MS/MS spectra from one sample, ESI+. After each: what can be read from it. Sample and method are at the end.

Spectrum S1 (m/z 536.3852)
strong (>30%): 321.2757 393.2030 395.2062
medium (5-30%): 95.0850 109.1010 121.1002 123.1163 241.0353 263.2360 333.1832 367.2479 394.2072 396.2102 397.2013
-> Small ions: 109.1010 C8H13+. No confident formula. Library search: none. It comes off at 360 s.

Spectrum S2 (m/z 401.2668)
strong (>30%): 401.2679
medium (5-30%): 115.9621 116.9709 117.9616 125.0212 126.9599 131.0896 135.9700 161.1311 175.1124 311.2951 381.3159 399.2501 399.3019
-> Best ion formula, uncertain: C23H38NaO4+. This scan alone may not settle the call. It comes off at 376 s.

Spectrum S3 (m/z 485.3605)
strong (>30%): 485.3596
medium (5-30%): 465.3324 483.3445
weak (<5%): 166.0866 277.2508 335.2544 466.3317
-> Best ion formula, uncertain: C29H50NaO4+. It comes off at 408 s.

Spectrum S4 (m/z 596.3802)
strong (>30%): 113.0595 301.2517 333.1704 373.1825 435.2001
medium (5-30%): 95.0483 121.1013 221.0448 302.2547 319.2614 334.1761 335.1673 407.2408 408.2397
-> Small ions: 121.1013 C9H13+. No confident formula. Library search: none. It comes off at 386 s.

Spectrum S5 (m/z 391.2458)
strong (>30%): 391.2452 [C21H36NaO5+ (precursor)]
medium (5-30%): 331.2240 [C19H32NaO3+ (loss of C2H4O2)]
weak (<5%): 81.0704 [C6H9+] 95.0864 [C7H11+] 98.9750 109.1010 [C8H13+] 125.0204 [C4H6NaO3+] 135.1196 147.1164 [C11H15+] 149.0965 [C10H13O+] 175.1494 [C13H19+] 332.2276 351.1656 367.2209
-> Best ion formula, uncertain: C21H36NaO5+. (p = 0.80). It comes off at 329 s.

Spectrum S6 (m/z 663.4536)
strong (>30%): 495.2662 [C30H40O4P+] 496.2704 551.3271 [C34H48O4P+] 607.3906 [C38H56O4P+ (loss of C4H8)]
medium (5-30%): 133.0863 383.1391 [C22H24O4P+] 439.2046 [C26H32O4P+] 552.3317 608.3934 660.5652 660.7758 660.9694 661.1741 663.4547 [C42H64O4P+ (precursor)]
-> [M+H]+ of C42H63O4P, probably Tris(2,4-di-tert-butylphenyl)phosphate, CC(C)(C)c1ccc(OP(=O)(Oc2ccc(C(C)(C)C)cc2C(C)(C)C)Oc2ccc(C(C)(C)C)cc2C(C)(C)C)c(C(C)(C)C)c1. (p = 0.81). It comes off at 467 s.
Chance of each structure for C42H63O4P [M+H]+: Tris(2,4-di-tert-butylphenyl)phosphate, CC(C)(C)c1ccc(OP(=O)(Oc2ccc(C(C)(C)C)cc2C(C)(C)C)Oc2ccc(C(C)(C)C)cc2C(C)(C)C)c(C(C)(C)C)c1 (0.81) | none of these (0.19)

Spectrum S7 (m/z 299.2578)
strong (>30%): 71.0863 [C5H11+] 81.0702 [C6H9+] 95.0857 [C7H11+] 107.0854 [C8H11+] 109.1017 [C8H13+] 123.1168 [C9H15+] 133.1012 [C10H13+] 141.1277 [C9H17O+]
medium (5-30%): 79.0548 [C6H7+] 97.1013 [C7H13+] 147.1158 161.1325 [C12H17+] 245.2254 [C18H29+ (loss of 3 H2O)] 253.2530 [C17H33O+ (loss of CH2O2)]
-> [M+H]+ of C18H34O3; best candidate, uncertain: 10-Oxooctadecanoic acid, CCCCCCCCC(=O)CCCCCCCCC(=O)O. (p = 0.65). It comes off at 347 s.
Chance of each structure for C18H34O3 [M+H]+: 10-Oxooctadecanoic acid, CCCCCCCCC(=O)CCCCCCCCC(=O)O (0.65) | none of these (0.35)

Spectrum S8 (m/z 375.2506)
strong (>30%): 375.2505 [C21H36NaO4+ (precursor)]
medium (5-30%): 113.0588 [C6H9O2+] 125.0202 [C4H6NaO3+]
weak (<5%): 79.0545 [C6H7+] 91.0542 [C7H7+] 95.0499 [C6H7O+] 95.0861 [C7H11+] 109.1005 [C8H13+] 119.0880 145.1017 [C11H13+] 147.1180 [C11H15+] 205.1209 [C11H18NaO2+] 211.1645 316.2356
-> Best ion formula, uncertain: C21H36NaO4+. The call may need more than this one scan. (p = 0.65). It comes off at 372 s.

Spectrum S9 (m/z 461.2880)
strong (>30%): 165.0909 [C10H13O2+] 461.2872 [C25H42NaO6+ (precursor)]
medium (5-30%): 81.0719 95.0852 [C7H11+] 105.0713 109.1032 121.1025 [C9H13+] 133.1013 [C10H13+] 139.0751 [C8H11O2+] 149.0952 [C8H14NaO+] 166.0945 205.1214 213.1622 401.2670 [C23H38NaO4+ (loss of C2H4O2)]
-> Best ion formula, uncertain: C25H42NaO6+. This scan alone may not settle the call. (p = 0.80). It comes off at 435 s.

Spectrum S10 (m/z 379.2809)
strong (>30%): 95.0493 [C6H7O+] 113.0597 [C6H9O2+]
medium (5-30%): 81.0703 [C6H9+] 91.0542 [C7H7+] 93.0701 [C7H9+] 95.0854 [C7H11+] 105.0699 [C8H9+] 121.1005 [C9H13+] 131.0851 [C10H11+] 133.1002 135.1163 [C10H15+] 145.1000 159.1165 [C12H15+] 219.2090
-> Ion C23H39O4+, likely [M+H]+ of C23H38O4; structure open. (p = 0.71). It comes off at 384 s.
Chance of each structure for C23H38O4 [M+H]+: Persenone A, CCCCCC=CCC=CCCCCCC=CC(=O)CC(O)COC(C)=O (0.49) | none of these (0.51)

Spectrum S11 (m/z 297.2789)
strong (>30%): 79.0541 [C6H7+] 81.0708 [C6H9+] 93.0706 [C7H9+] 95.0862 [C7H11+] 107.0852 [C8H11+] 109.1009 [C8H13+] 121.1016 [C9H13+] 135.1176 [C10H15+]
medium (5-30%): 67.0562 87.0446 [C4H7O2+] 91.0538 [C7H7+] 123.1159 133.1002 149.1329 [C11H17+]
-> Ion C19H37O2+, likely [M+H]+ of C19H36O2; structure open. (p = 0.74). It comes off at 339 s.

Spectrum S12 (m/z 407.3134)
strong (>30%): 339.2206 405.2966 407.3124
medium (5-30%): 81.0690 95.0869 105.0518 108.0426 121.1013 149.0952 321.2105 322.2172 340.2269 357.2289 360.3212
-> Small ions: 121.1013 C9H13+, 95.0869 C7H11+. No confident formula. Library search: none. It comes off at 427 s.

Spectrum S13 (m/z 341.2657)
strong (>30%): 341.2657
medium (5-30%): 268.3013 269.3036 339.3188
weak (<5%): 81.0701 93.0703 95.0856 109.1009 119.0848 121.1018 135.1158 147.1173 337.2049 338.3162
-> Small ions: 121.1018 C9H13+, 109.1009 C8H13+, 95.0856 C7H11+, 93.0703 C7H9+, 81.0701 C6H9+. No confident formula. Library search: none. It comes off at 348 s.

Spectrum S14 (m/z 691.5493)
strong (>30%): 355.2629 [C24H35O2+]
medium (5-30%): 142.9404 146.0968 159.1172 [C12H15+] 193.1176 199.1474 [C15H19+] 247.1673 319.2347 337.2500 356.2678 664.8698 673.5353 688.4307 689.4399
-> Best ion formula, uncertain: C42H75O7+. (p = 0.54). It comes off at 456 s.

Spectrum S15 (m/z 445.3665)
strong (>30%): 165.0910 [C10H13O2+]
medium (5-30%): 137.0974 [C9H13O+] 149.0970 [C10H13O+] 166.0924 377.2632
weak (<5%): 81.0709 115.9634 142.0959 152.9195 167.0210 167.0937 205.1176 443.3291
-> Ion C29H49O3+, likely [M+H]+ of C29H48O3; structure open. This scan alone may not settle the call. (p = 0.76). It comes off at 354 s.
Chance of each structure for C29H48O3 [M+H]+: Cc1c(C)c2c(c(C)c1O)CCC(C)(CCCC(C)CCCC(C)CCCC(C)C=O)O2 (in silico) (0.06) | Cc1c(C)c2c(c(C)c1O)CC(=O)C(C)(CCCC(C)CCCC(C)CCCC(C)C)O2 (0.03) | Cc1c(C)c2c(c(C)c1O)CCC(C)(CCCC(C)CCCC(C)CCCC1(C)CO1)O2 (in silico) (0.03) | none of these (0.88)

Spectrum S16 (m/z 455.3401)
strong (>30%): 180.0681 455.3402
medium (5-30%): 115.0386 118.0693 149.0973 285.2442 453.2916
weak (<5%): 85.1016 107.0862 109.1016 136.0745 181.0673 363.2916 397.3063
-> Small ions: 149.0973 C10H13O+, 115.0386 C5H7O3+, 109.1016 C8H13+, 107.0862 C8H11+, 85.1016 C6H13+. No confident formula. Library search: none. It comes off at 342 s.

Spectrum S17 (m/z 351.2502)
strong (>30%): 179.1425 [C12H19O+] 351.2504 [C19H36NaO4+ (precursor)]
medium (5-30%): 98.9751 349.2736
weak (<5%): 82.0732 113.0620 116.9858 174.9896 180.1461 231.0856 267.1051 307.1915 309.1797 349.1732
-> [M+Na]+ of C19H36O4; a weak lead is 1,2-dihydroxyheptadec-16-en-4-yl acetate, C=CCCCCCCCCCCCC(CC(O)CO)OC(C)=O or something close to it. Another ion of the same compound would help confirm this. (p = 0.65). It comes off at 337 s.

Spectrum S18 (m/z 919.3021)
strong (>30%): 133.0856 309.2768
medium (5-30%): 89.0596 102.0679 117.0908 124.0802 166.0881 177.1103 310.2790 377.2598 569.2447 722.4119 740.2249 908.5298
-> Small ions: 89.0596 C4H9O2+. No confident formula. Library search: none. It comes off at 365 s.

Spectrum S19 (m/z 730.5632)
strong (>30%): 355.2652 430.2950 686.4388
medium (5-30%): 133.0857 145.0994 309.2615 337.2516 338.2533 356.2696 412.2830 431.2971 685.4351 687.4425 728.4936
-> Ion C44H76NO7+, likely [M+H]+ of C44H75NO7; structure open. Much of the strong signal is not assigned to this ion. It comes off at 464 s.

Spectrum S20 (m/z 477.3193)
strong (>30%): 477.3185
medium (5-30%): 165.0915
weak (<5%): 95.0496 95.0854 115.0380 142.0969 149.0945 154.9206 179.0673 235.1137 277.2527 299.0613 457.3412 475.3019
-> Small ions: 95.0854 C7H11+. No confident formula. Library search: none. It comes off at 374 s.

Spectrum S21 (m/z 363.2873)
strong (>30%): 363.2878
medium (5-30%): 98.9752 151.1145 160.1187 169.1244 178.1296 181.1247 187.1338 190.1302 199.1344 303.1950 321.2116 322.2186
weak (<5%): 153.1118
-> Composition C21H40NaO3+; not identified further. Another ion of the same compound would help confirm this. Much of the strong signal is not assigned to this ion. It comes off at 350 s.

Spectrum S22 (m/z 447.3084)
strong (>30%): 149.0965 [C10H13O+] 447.3075 [C25H44NaO5+ (precursor)]
medium (5-30%): 150.0995 165.0911 [C10H13O2+] 387.2866 [C23H40NaO3+ (loss of C2H4O2)]
weak (<5%): 81.0703 93.0699 95.0854 109.1020 [C8H13+] 121.1025 163.1142 189.1267 205.1210 [C11H18NaO2+] 388.2894
-> Best ion formula, uncertain: C25H44NaO5+. (p = 0.67). It comes off at 426 s.

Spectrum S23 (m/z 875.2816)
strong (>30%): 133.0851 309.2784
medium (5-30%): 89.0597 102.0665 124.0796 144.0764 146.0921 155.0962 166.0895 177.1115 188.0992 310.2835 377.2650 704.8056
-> Small ions: 146.0921 C5H12N3O2+, 144.0764 C5H10N3O2+, 89.0597 C4H9O2+. No confident formula. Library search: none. It comes off at 367 s.

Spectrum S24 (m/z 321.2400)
strong (>30%): 113.0594 [C6H9O2+] 321.2401 [C18H34NaO3+ (precursor)]
medium (5-30%): 79.0542 [C6H7+] 91.0546 [C7H7+] 93.0700 [C7H9+] 95.0493 [C6H7O+] 95.0856 [C7H11+] 105.0690 [C8H9+] 119.0855 [C9H11+] 121.1013 [C9H13+] 131.0844 133.1007 [C10H13+] 145.1011 [C11H13+] 159.1158
-> [M+Na]+ of C18H34O3; best candidate, uncertain: 10-Oxooctadecanoic acid, CCCCCCCCC(=O)CCCCCCCCC(=O)O. Another ion of the same compound would help confirm this. (p = 0.59). It comes off at 347 s.

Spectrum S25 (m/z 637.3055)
strong (>30%): 525.1802 [C25H35O8P2+] 581.2426 [C29H43O8P2+ (loss of C4H8)] 582.2459 637.3054 [C33H51O8P2+ (precursor)]
medium (5-30%): 147.1167 [C11H15+] 337.0242 [C11H15O8P2+] 393.0867 [C15H23O8P2+] 469.1194 [C21H27O8P2+] 526.1843 583.2475
weak (<5%): 239.0470 338.0281 394.0917 527.1857
-> Best ion formula, uncertain: C33H51O8P2+. (p = 0.58). It comes off at 410 s.
Chance of each structure for C33H50O8P2 [M+H]+: CC(C)(C)c1ccc(OP2(=O)OCC3(CO2)COP(=O)(Oc2ccc(C(C)(C)C)cc2C(C)(C)C)OC3)c(C(C)(C)C)c1 (0.47) | none of these (0.53)

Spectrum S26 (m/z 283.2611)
strong (>30%): 69.0702 [C5H9+] 81.0698 [C6H9+] 83.0854 [C6H11+] 93.0694 [C7H9+] 95.0851 [C7H11+] 97.0643 [C6H9O+] 97.1007 [C7H13+] 107.0850 [C8H11+] 109.1004 [C8H13+] 111.0798 [C7H11O+] 121.1006 [C9H13+] 135.1158 149.1313 163.1466
-> Composition C18H35O2+; not identified further. (p = 1.00). It comes off at 334 s.

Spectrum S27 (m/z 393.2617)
strong (>30%): 393.2621 [C21H38NaO5+ (precursor)]
medium (5-30%): 333.2399 [C19H34NaO3+ (loss of C2H4O2)]
weak (<5%): 81.0708 [C6H9+] 83.0880 93.0699 [C7H9+] 98.9742 125.0216 [C4H6NaO3+] 167.0078 167.0368 267.1614 [C15H23O4+] 303.1879
-> Best ion formula, uncertain: C21H38NaO5+. (p = 0.66). It comes off at 378 s.
Chance of each structure for C21H38O5 [M+Na]+: [(2R,4R)-2-acetyloxy-1-hydroxyheptadec-16-en-4-yl] acetate, C=CCCCCCCCCCCCC(CC(CO)OC(C)=O)OC(C)=O (0.11) | CCCCCCC(CC1OC1CCCCCCCC(=O)OC)OC(C)=O (0.05) | none of these (0.84)

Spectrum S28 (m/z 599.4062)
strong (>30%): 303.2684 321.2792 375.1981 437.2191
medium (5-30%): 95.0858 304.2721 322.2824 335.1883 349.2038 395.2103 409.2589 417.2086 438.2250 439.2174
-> Small ions: 95.0858 C7H11+. No confident formula. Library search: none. It comes off at 402 s.

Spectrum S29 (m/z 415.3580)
strong (>30%): 151.0754 [C9H11O2+]
medium (5-30%): 152.0784 177.0914 [C11H13O2+] 191.1067 [C12H15O2+] 192.1093 205.1235 [C13H17O2+] 255.2122 [C19H27+] 273.2209 [C19H29O+]
weak (<5%): 95.0855 123.0813 147.1174 161.1338 165.0901 274.2216
-> Best ion formula, uncertain: C28H47O2+. (p = 0.87). It comes off at 436 s.
Chance of each structure for C28H46O2 [M+H]+: CC(C)=CCCC(C)CCCC(C)CCCC1(C)CCc2cc(O)c(C)c(C)c2O1 (0.28) | CC(C)=CCCC(C)CCCC(C)CCCC1(C)CCc2c(C)c(O)cc(C)c2O1 (0.13) | none of these (0.59)
